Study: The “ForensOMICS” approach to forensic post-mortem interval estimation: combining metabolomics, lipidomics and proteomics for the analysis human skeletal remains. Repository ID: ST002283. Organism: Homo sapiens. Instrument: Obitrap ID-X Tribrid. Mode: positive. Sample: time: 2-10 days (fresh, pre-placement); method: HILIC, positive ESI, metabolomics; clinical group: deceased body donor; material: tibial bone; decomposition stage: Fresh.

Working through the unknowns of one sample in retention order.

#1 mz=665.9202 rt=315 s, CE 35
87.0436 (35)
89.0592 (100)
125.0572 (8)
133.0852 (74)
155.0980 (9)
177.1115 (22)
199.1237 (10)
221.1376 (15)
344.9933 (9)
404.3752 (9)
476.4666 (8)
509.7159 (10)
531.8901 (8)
Unknown. The spectrum may be mixed.

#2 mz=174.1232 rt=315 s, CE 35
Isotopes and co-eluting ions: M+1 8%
71.0600 (48) <C3H7N2+>
86.0596 (18) <C4H8NO+>
87.0436 (40) <C4H7O2+>
88.0864 (11) <C3H10N3+>
120.0067 (7)
174.1230 (100) <precursor>
Ion C7H16N3O2+, likely [M+H]+ of C7H15N3O2; structure open. Likely class: Carboxylic acids and derivatives.
Candidates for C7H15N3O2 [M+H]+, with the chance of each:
  4-[[amino(dimethylamino)methylidene]amino]butanoic acid, CN(C)C(N)=NCCCC(=O)O: 7%
  CN=C(NC)NCCCC(=O)O (in silico): 3%
  not listed: 90%

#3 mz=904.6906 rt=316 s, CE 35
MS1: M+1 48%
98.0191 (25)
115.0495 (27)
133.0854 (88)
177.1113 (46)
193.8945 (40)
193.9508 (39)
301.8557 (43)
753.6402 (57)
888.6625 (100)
No confident match or formula.

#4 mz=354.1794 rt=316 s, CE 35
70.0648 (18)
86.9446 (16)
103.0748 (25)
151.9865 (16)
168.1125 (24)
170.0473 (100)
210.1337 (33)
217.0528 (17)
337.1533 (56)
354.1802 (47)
Neutral losses: NH3 to 337.1533.

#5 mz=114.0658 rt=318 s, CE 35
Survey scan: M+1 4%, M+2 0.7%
57.0444 (7) <C2H5N2+>
70.9444 (1)
72.0440 (3) <C3H6NO+>
86.0708 (25) <C3H8N3+>
100.0751 (1)
104.0813 (1)
114.0656 (100) <precursor>
[M+H]+ of C4H7N3O; a weak lead is Creatinine, CN1CC(=O)NC1=N or something close to it.
Candidates, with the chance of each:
  Creatinine, CN1CC(=O)NC1=N as [M+H]+: 26%
  Creatine, CN(CC(=O)O)C(=N)N as [M+H-H2O]+: 7%
  not listed: 67%

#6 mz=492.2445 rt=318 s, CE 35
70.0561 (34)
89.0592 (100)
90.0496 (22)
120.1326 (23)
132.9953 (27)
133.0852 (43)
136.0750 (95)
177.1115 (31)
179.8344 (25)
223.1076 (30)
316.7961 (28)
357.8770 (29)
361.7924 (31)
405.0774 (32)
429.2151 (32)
Tentative composition C23H34N5O7+. A better scan would help confirm this.

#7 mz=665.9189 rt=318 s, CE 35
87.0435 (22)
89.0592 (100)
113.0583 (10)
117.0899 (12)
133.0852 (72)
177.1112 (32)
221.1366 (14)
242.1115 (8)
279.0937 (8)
Unassigned. The spectrum may be mixed.

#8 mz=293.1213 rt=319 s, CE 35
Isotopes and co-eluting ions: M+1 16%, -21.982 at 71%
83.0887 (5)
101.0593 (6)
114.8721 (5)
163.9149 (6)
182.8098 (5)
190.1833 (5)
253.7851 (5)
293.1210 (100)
Tentative composition C11H18N4NaO4+. A better scan would help confirm this.
